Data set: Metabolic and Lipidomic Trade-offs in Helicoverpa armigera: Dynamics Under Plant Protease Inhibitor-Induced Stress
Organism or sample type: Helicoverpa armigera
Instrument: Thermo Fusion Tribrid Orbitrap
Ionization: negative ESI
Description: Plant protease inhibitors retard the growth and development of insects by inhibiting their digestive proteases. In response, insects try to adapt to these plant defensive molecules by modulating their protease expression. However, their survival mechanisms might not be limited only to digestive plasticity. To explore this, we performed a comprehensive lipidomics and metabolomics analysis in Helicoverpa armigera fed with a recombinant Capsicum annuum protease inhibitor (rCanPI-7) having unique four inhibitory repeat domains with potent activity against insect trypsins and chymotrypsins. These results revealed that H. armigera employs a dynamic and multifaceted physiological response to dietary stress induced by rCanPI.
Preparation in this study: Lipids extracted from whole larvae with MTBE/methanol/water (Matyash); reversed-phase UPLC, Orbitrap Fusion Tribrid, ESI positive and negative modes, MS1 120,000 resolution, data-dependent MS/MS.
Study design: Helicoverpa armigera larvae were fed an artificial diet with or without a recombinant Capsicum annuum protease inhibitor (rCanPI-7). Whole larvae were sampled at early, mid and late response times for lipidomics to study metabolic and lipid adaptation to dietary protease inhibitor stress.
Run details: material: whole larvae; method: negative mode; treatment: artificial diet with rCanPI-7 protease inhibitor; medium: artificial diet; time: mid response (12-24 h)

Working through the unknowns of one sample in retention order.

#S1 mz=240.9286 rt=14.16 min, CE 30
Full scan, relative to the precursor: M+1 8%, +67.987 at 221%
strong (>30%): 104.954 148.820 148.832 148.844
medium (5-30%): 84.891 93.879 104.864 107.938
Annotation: Reads as inorganic or metal-containing ion. Confidence 0.80.

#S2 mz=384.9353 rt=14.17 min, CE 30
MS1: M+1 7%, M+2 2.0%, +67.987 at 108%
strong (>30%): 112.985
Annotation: Probably not a sample metabolite as such: salt cluster ion, C6O6F9Na2-. Confidence 0.96.

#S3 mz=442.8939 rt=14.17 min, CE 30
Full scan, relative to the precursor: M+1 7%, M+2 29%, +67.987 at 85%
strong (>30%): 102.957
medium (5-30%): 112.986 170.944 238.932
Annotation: Reads as inorganic or metal-containing ion. Confidence 0.80.

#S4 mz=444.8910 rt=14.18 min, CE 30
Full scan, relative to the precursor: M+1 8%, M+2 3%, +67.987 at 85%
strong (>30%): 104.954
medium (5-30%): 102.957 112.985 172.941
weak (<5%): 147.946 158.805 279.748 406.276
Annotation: Reads as inorganic or metal-containing ion. Confidence 0.80.

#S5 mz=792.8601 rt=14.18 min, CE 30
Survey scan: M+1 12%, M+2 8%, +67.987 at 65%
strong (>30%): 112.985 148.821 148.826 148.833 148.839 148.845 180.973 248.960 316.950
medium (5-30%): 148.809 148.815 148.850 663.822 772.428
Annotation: Probably not a sample metabolite as such: salt cluster ion, C12O12F18Na5-. Confidence 0.67.

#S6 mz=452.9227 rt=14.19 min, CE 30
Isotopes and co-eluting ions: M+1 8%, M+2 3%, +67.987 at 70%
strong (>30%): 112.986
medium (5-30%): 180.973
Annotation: Probably not a sample metabolite as such: salt cluster ion, C7H7O14Na6-. Confidence 0.96.

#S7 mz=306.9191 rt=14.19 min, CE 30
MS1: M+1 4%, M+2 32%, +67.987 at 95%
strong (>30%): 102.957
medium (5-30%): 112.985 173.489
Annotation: Probably not a sample metabolite as such: salt cluster ion, C4H4O8ClNa4-. A better scan would help confirm this. Confidence 0.95.

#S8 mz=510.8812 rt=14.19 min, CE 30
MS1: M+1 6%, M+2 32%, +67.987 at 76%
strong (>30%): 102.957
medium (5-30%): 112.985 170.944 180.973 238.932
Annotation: Reads as inorganic or metal-containing ion. Confidence 0.80.

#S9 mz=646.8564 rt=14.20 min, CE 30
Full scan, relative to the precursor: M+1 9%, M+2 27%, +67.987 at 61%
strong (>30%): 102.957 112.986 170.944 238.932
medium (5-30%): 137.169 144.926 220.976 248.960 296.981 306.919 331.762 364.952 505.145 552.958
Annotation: Reads as inorganic or metal-containing ion. Confidence 0.80.

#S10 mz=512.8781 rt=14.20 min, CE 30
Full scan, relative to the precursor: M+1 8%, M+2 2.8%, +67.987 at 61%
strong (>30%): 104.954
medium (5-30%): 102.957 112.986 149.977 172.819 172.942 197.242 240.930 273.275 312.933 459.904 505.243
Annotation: Reads as inorganic or metal-containing ion. Confidence 0.80.

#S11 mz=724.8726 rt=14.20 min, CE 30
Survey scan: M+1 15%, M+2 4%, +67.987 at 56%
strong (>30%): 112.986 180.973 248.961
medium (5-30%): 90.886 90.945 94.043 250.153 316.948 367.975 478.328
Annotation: Probably not a sample metabolite as such: salt cluster ion, C11H7O18F6Na8-. Confidence 0.87.

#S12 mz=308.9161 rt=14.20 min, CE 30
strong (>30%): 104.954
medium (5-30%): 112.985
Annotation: Reads as inorganic or metal-containing ion. Confidence 0.65. The spectrum may be mixed.

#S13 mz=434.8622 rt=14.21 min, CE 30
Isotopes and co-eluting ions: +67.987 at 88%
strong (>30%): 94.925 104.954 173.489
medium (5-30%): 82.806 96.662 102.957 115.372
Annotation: Reads as inorganic or metal-containing ion. Confidence 0.80.

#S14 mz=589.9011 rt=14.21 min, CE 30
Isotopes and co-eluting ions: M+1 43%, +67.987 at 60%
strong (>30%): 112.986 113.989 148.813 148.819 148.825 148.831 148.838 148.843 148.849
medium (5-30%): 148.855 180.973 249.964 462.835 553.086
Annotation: Reads as inorganic or metal-containing ion. Confidence 0.80.

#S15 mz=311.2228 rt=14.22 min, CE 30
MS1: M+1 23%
strong (>30%): 139.112 [C9H15O- (C9H16O3 lost)] 146.961 149.097 [C10H13O- (C8H18O3 lost)] 171.102 [C9H15O3- (C9H16O lost)] 174.956 211.134 [C12H19O3- (C6H12O lost)] 293.213 [C18H29O3- (H2O lost)] 311.223 [C18H31O4- precursor]
medium (5-30%): 136.035 145.973 177.879 213.033 301.098
Annotation: Tentative composition C18H31O4-. Confidence 0.67.

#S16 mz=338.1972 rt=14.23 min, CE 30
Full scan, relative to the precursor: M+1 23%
strong (>30%): 221.155 [C14H21O2- (C4H7NO3 lost)] 235.121 [C13H17NO3-•]
medium (5-30%): 113.131 156.009 309.799 316.658
Annotation: Tentative composition C18H28NO5-. A better scan would help confirm this. Confidence 0.71.

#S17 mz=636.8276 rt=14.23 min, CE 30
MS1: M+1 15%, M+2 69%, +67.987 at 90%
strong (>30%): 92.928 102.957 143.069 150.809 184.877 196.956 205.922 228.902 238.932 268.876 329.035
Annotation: Reads as inorganic or metal-containing ion. Confidence 0.65.

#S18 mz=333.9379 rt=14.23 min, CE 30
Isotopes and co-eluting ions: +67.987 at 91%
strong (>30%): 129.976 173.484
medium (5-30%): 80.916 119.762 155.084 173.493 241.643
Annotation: Reads as inorganic or metal-containing ion. A better scan would help confirm this. Confidence 0.78.

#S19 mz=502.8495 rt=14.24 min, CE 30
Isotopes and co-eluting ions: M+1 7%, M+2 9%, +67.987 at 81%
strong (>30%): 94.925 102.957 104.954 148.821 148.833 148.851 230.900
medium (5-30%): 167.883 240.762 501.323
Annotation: Reads as inorganic or metal-containing ion. Confidence 0.80.

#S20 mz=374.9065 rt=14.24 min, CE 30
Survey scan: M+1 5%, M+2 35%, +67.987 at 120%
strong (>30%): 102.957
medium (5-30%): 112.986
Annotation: Probably not a sample metabolite as such: salt cluster ion, C5H5O10ClNa5-. Confidence 0.97.

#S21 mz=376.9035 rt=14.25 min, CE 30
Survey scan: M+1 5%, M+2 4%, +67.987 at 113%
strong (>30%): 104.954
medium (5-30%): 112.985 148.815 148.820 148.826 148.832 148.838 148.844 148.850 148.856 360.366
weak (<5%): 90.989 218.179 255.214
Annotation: Reads as inorganic or metal-containing ion. Confidence 0.80.

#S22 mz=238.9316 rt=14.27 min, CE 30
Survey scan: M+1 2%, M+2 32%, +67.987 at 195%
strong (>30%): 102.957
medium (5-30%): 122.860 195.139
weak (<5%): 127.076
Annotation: Reads as inorganic or metal-containing ion. Confidence 0.65.

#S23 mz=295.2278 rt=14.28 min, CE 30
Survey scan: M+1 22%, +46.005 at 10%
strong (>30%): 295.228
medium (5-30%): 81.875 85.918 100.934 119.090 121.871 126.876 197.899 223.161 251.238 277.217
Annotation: Tentative composition C18H31O3-.

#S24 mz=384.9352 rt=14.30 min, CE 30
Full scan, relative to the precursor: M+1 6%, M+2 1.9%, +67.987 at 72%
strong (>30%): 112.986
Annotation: Reads as inorganic or metal-containing ion. Confidence 0.65.

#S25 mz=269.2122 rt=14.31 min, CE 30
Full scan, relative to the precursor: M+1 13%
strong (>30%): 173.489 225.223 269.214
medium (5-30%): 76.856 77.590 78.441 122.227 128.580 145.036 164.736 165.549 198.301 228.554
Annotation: Tentative composition C16H29O3-. A better scan would help confirm this. Much of the strong signal is not assigned to this ion.

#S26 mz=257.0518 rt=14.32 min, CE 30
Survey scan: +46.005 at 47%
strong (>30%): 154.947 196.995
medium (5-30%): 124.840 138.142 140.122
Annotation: Reads as inorganic or metal-containing ion. A better scan would help confirm this. Confidence 0.78.

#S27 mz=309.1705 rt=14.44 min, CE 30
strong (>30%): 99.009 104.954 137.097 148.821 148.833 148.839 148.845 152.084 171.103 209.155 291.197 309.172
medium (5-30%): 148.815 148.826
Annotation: Tentative composition C17H25O5-. This spectrum alone may not be enough to confirm it. Much of the strong signal is not assigned to this ion. The spectrum may be mixed.

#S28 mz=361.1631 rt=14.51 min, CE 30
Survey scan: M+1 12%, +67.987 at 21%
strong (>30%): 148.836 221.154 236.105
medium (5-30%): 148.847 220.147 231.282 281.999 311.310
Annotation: Tentative composition C18H26NaO6-. This ion alone may not settle the call.

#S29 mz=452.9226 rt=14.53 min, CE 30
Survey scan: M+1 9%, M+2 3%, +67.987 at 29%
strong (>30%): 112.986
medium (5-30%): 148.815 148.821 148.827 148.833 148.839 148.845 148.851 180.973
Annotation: Probably not a sample metabolite as such: salt cluster ion, C7H7O14Na6-. Confidence 0.96.
